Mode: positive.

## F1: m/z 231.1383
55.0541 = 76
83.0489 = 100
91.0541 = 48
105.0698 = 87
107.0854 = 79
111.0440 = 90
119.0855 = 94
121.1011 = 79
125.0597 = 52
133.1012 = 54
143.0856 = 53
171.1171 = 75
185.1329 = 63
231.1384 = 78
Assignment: Precursor loses CH2O2 to 185.1329, C2H4O2 to 171.1171. Small ions: 171.1171 C13H15+, 143.0856 C11H11+, 133.1012 C10H13+, 125.0597 C7H9O2+, 121.1011 C9H13+, 119.0855 C9H11+, 111.0440 C6H7O2+, 107.0854 C8H11+, 105.0698 C8H9+, 91.0541 C7H7+, 83.0489 C5H7O+, 55.0541 C4H7+. Often a marker: 91.0541 (benzyl or tropylium); isomers are possible. Observed at 507 s.

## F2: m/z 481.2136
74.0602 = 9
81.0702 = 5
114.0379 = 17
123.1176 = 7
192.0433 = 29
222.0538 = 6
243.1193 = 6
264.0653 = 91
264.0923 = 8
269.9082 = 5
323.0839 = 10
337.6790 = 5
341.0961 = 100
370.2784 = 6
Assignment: Ion formula probably C20H38N2O7PS+. This ion alone may not settle the call. Observed at 508 s.

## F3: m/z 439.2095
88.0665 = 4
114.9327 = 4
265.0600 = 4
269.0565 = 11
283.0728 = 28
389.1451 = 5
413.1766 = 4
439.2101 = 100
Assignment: Ion formula C21H36KO7+; adduct and structure open. This ion alone may not settle the call. Observed at 509 s.

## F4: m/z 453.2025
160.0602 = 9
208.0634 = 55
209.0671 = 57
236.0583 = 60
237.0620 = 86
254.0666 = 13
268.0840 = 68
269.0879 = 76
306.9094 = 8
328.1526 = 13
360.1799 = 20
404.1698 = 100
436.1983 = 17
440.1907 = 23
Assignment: Ion formula probably C25H29N2O6+. A better scan would help confirm this. Observed at 510 s.

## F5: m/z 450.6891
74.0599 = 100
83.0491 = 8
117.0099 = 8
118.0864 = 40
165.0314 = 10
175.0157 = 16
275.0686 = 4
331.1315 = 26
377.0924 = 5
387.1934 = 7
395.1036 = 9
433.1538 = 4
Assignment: Small ions: 118.0864 C5H12NO2+, 83.0491 C5H7O+, 74.0599 C3H8NO+. Observed at 511 s.

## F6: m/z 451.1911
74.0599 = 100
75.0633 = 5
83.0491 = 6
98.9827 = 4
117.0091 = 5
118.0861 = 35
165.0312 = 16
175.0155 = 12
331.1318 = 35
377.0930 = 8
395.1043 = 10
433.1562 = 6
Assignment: Small ions: 118.0861 C5H12NO2+, 83.0491 C5H7O+, 74.0599 C3H8NO+. Observed at 511 s.

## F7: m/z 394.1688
76.0214 = 19 <C2H6NS+>
109.1011 = 21 <C8H13+>
121.1012 = 19 <C9H13+>
122.0270 = 72 <C3H8NO2S+>
123.1167 = 19 <C9H15+>
130.0499 = 27 <C5H8NO3+>
147.0804 = 18 <C10H11O+>
157.1012 = 26 <C12H13+>
161.0598 = 20 <C10H9O2+>
164.0376 = 23 <C5H10NO3S+>
175.0756 = 77 <C11H11O2+>
185.1327 = 30 <C14H17+>
213.1277 = 42 <C15H17O+>
231.1385 = 100 <C15H19O2+>
Assignment: C20H28NO5S+; most likely C20H27NO5S as [M+H]+. No structure assigned. Confidence 0.73. Observed at 512 s.

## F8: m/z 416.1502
67.0543 = 8 <C5H7+>
81.0697 = 50 <C6H9+>
97.1011 = 11 <C7H13+>
107.0856 = 18 <C8H11+>
125.0597 = 19 <C7H9O2+>
125.0961 = 39 <C8H13O+>
127.0753 = 86 <C7H11O2+>
143.0703 = 32 <C7H11O3+>
181.1228 = 40 <C11H17O2+>
183.1017 = 17 <C10H15O3+>
186.0198 = 100 <C5H9NNaO3S+>
199.1321 = 10 <C11H19O3+>
201.1115 = 16 <C10H17O4+>
253.1203 = 48 <C15H18NaO2+>
Assignment: Ion formula probably C20H27NNaO5S+. This ion alone may not settle the call. Confidence 0.82. Observed at 512 s.

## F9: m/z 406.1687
84.0441 = 27 <C4H6NO+>
86.0597 = 18 <C4H8NO+>
121.1009 = 75 <C9H13+>
123.1166 = 16 <C9H15+>
130.0497 = 100 <C5H8NO3+>
159.1167 = 20 <C12H15+>
197.1324 = 55 <C15H17+>
215.1432 = 19 <C15H19O+>
225.1277 = 44 <C16H17O+>
243.1385 = 39 <C16H19O2+>
247.1153 = 16 <C15H19OS+>
275.1105 = 33 <C16H19O2S+>
277.1263 = 15 <C16H21O2S+>
318.1527 = 15 <C18H24NO2S+ loss of C3H4O3>
Assignment: C21H28NO5S+; most likely C21H27NO5S as [M+H]+. No structure assigned. Likely class: Carboxylic acids and derivatives. Confidence 0.87. Observed at 514 s.

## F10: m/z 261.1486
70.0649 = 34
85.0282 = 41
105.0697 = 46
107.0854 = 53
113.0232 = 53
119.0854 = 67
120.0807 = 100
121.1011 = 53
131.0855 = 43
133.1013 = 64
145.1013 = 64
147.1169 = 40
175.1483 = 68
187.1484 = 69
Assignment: Precursor loses C2H2O3 to 187.1484, C3H2O3 to 175.1483. Small ions: 147.1169 C11H15+, 145.1013 C11H13+, 133.1013 C10H13+, 131.0855 C10H11+, 121.1011 C9H13+, 119.0854 C9H11+, 113.0232 C5H5O3+, 107.0854 C8H11+, 105.0697 C8H9+, 85.0282 C4H5O2+, 70.0649 C4H8N+. Often a marker: 70.0649 (proline immonium); isomers are possible. Observed at 514 s.

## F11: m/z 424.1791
88.0391 = 26 <C3H6NO2+>
121.1012 = 69 <C9H13+>
122.1046 = 49
130.0499 = 100 <C5H8NO3+>
131.0533 = 31
244.1417 = 42
247.1155 = 28 <C15H19OS+>
248.1187 = 68 <C18H16O+•>
250.1343 = 45 <C18H18O+•>
262.1522 = 32
291.1612 = 24 <C20H21NO+•>
319.1559 = 42 <C21H21NO2+•>
337.1666 = 34 <C21H23NO3+•>
379.1771 = 26
Assignment: Ion formula probably C21H30NO6S+. This ion alone may not settle the call. Confidence 0.80. Observed at 514 s.

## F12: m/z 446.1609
152.0318 = 36 <C5H7NNaO3+>
165.0914 = 2 <C10H13O2+>
166.0946 = 2
184.0032 = 2
186.0195 = 9 <C5H9NNaO3S+>
271.1125 = 3
280.0626 = 2
315.1024 = 21 <C16H20NaO3S+>
317.1182 = 8 <C16H22NaO3S+>
359.1295 = 2 <C18H24NaO4S+ loss of C3H5NO2>
386.1385 = 4 <C19H25NNaO4S+ loss of C2H4O2>
402.1699 = 3 <C20H29NNaO4S+ loss of CO2>
404.1495 = 10 <C19H27NNaO5S+ loss of C2H2O>
446.1602 = 100 <C21H29NNaO6S+ (precursor)>
Assignment: Ion formula probably C21H29NNaO6S+. This ion alone may not settle the call. Confidence 0.72. Observed at 515 s.

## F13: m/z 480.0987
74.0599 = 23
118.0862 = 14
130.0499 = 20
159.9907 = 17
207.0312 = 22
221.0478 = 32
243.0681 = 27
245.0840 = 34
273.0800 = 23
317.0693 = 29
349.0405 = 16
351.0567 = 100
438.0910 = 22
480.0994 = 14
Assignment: Precursor loses C5H7NO3 to 351.0567. Small ions: 130.0499 C5H8NO3+, 118.0862 C5H12NO2+, 74.0599 C3H8NO+. Observed at 515 s.

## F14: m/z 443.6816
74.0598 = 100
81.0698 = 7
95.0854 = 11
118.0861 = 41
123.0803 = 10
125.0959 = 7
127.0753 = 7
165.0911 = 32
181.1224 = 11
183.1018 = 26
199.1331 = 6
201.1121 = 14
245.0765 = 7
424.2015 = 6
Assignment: Small ions: 165.0911 C10H13O2+, 127.0753 C7H11O2+, 125.0959 C8H13O+, 123.0803 C8H11O+, 118.0861 C5H12NO2+, 95.0854 C7H11+, 81.0698 C6H9+, 74.0598 C3H8NO+. Observed at 516 s.

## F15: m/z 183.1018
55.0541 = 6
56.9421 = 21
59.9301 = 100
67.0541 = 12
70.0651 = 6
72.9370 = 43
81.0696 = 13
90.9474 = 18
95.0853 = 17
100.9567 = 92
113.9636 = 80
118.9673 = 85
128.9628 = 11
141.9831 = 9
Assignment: C10H15O3+; most likely C10H14O3 as [M+H]+. No structure assigned. Much of the strong signal is not assigned to this ion. Observed at 516 s.

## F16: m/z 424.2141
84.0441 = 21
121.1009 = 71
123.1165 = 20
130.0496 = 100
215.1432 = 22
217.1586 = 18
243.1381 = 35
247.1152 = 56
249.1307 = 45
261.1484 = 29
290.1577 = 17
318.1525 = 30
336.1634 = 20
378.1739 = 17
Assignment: Small ions: 130.0496 C5H8NO3+, 123.1165 C9H15+, 121.1009 C9H13+, 84.0441 C4H6NO+. Often a marker: 84.0441 (glutamate or glutamine fragment); isomers are possible. Formula candidates: C22H34NO5S+ (100% of fragment height). Observed at 517 s.

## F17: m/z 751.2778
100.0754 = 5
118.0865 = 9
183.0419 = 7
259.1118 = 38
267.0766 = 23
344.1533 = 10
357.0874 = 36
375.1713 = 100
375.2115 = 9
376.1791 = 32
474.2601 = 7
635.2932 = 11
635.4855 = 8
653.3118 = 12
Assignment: Small ions: 118.0865 C5H12NO2+, 100.0754 C5H10NO+. Formula candidates: C39H44N4NaO8S+ (89% of fragment height). Observed at 517 s.

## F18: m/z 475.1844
124.0759 = 7 <C7H10NO+>
208.1075 = 7
209.1159 = 6
289.0591 = 20 <C15H10N2NaO3+>
290.0667 = 100 <C14H12NO6+>
475.1835 = 55 <C25H28N2NaO6+ (precursor)>
Assignment: Ion formula probably C25H28N2NaO6+. This ion alone may not settle the call. Confidence 0.79. Observed at 517 s.

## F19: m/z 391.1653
69.0697 = 19 <C5H9+>
149.0234 = 48 <C8H5O3+>
193.0761 = 65 <C13H9N2+>
218.0847 = 40 <C15H10N2+•>
219.0921 = 23 <C15H11N2+>
237.0665 = 85 <C14H9N2O2+>
251.0823 = 21 <C15H11N2O2+>
255.0768 = 36 <C14H11N2O3+>
262.0744 = 18 <C16H10N2O2+•>
263.0820 = 38 <C16H11N2O2+>
276.0905 = 38
287.1559 = 16
331.1453 = 88
359.1394 = 100 <C22H19N2O3+ loss of CH4O>
Assignment: Ion formula probably C23H23N2O4+. Confidence 0.85. Observed at 522 s.

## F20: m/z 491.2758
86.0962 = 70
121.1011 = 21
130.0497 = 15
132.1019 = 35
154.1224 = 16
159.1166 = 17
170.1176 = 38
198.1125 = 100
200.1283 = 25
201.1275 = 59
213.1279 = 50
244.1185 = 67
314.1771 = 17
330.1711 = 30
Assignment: Small ions: 170.1176 C9H16NO2+, 159.1166 C12H15+, 154.1224 C9H16NO+, 132.1019 C6H14NO2+, 130.0497 C5H8NO3+, 121.1011 C9H13+, 86.0962 C5H12N+. Often a marker: 86.0962 (leucine or isoleucine immonium); isomers are possible. Observed at 524 s.

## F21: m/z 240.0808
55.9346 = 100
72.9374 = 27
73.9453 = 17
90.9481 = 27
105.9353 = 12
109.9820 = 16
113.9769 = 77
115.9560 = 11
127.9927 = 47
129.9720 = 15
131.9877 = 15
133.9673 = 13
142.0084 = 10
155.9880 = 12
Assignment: Probably not a sample metabolite as such: iron adduct ion, FeC11H20O2+. Confidence 0.92. Observed at 526 s.

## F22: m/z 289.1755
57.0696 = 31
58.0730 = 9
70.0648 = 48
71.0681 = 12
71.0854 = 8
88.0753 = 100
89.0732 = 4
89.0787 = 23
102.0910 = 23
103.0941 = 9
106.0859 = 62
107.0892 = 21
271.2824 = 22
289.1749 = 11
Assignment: Small ions: 106.0859 C4H12NO2+, 102.0910 C5H12NO+, 88.0753 C4H10NO+, 71.0854 C5H11+, 70.0648 C4H8N+, 57.0696 C4H9+. Often a marker: 70.0648 (proline immonium); isomers are possible. Formula candidates: C13H25N2O5+ (57% of fragment height). Observed at 526 s.

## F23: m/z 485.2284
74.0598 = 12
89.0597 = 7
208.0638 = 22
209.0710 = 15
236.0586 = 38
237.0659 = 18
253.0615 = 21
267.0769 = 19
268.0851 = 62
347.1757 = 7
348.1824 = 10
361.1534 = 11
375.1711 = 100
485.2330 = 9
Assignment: Small ions: 89.0597 C4H9O2+, 74.0598 C3H8NO+. Observed at 528 s.

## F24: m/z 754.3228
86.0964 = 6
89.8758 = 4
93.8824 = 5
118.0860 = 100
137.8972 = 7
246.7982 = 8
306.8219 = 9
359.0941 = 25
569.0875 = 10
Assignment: Small ions: 118.0860 C5H12NO2+, 86.0964 C5H12N+. Formula candidates: C43H48NO11+ (52% of fragment height). Observed at 529 s.

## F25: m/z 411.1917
69.0696 = 7 <C5H9+>
193.0757 = 17 <C13H9N2+>
218.0853 = 5
221.0706 = 6 <C14H9N2O+>
237.0658 = 38 <C14H9N2O2+>
239.0814 = 16 <C14H11N2O2+>
251.0807 = 8 <C15H11N2O2+>
255.0766 = 16 <C14H11N2O3+>
263.0812 = 7 <C16H11N2O2+>
333.1594 = 23 <C21H21N2O2+ loss of C2H6O3>
343.1426 = 8
361.1544 = 100 <C22H21N2O3+ loss of CH6O2>
393.1806 = 24 <C23H25N2O4+ loss of H2O>
411.1895 = 6 <C23H27N2O5+ (precursor)>
Assignment: [M+H]+ of C23H26N2O5; a weak lead is COC(=O)C(CCCC(C)C)C(O)c1cccc2nc3c(C(=O)O)cccc3nc12 or something close to it. Likely class: Diazanaphthalenes. Confidence 0.51. Observed at 529 s.
Ranked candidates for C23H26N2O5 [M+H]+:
COC(=O)C(CCCC(C)C)C(O)c1cccc2nc3c(C(=O)O)cccc3nc12, p=26%
Streptophenazine C, COC(=O)C(c1cccc2nc3c(C(=O)O)cccc3nc12)C(O)CCCC(C)C, p=12%
CCCCCC(C(=O)OC)C(O)c1cccc2nc3c(C(=O)OC)cccc3nc12, p=5%
other, p=57%

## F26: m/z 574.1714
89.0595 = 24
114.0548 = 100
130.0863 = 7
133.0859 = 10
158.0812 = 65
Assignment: Formula candidates: C31H28NO10+ (97% of fragment height). Under C31H28NO10+: peaks explained: 158.0812 C7H12NO3+, 133.0859 C6H13O3+, 130.0863 C6H12NO2+, 114.0548 C5H8NO2+, 89.0595 C4H9O2+. Observed at 533 s.

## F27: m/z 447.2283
74.0600 = 11 <C3H8NO+>
171.9814 = 4
387.2076 = 39 <C25H27N2O2+ loss of C2H4O2>
415.2025 = 43 <C26H27N2O3+ loss of CH4O>
415.2593 = 6
447.2289 = 100 <C27H31N2O4+ (precursor)>
Assignment: Ion formula probably C27H31N2O4+. Confidence 0.90. Observed at 534 s.

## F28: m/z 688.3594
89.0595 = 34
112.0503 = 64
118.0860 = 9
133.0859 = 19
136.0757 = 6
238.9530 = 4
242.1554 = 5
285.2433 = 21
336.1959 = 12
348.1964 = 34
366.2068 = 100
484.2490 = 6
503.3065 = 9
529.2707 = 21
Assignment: Small ions: 136.0757 C8H10NO+, 133.0859 C6H13O3+, 118.0860 C5H12NO2+, 112.0503 C4H6N3O+, 89.0595 C4H9O2+. Often a marker: 133.0859 (polyethylene glycol unit), 89.0595 (polyethylene glycol unit); isomers are possible. Observed at 538 s.

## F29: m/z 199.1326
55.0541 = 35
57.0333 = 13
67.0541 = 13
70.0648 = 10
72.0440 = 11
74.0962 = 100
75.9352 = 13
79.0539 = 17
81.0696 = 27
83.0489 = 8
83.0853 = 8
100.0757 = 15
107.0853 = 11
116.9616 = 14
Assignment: Small ions: 107.0853 C8H11+, 83.0853 C6H11+, 83.0489 C5H7O+, 81.0696 C6H9+, 79.0539 C6H7+, 74.0962 C4H12N+, 67.0541 C5H7+, 57.0333 C3H5O+, 55.0541 C4H7+. Observed at 541 s.

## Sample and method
Sample origin: Amycolatopsis japonicum
Mass spectrometer: Orbitrap ID-X
Preparation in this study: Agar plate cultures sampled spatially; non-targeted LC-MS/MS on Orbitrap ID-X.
This injection: genotype: EDDS gene deletion mutant; setting: agar plate
Study: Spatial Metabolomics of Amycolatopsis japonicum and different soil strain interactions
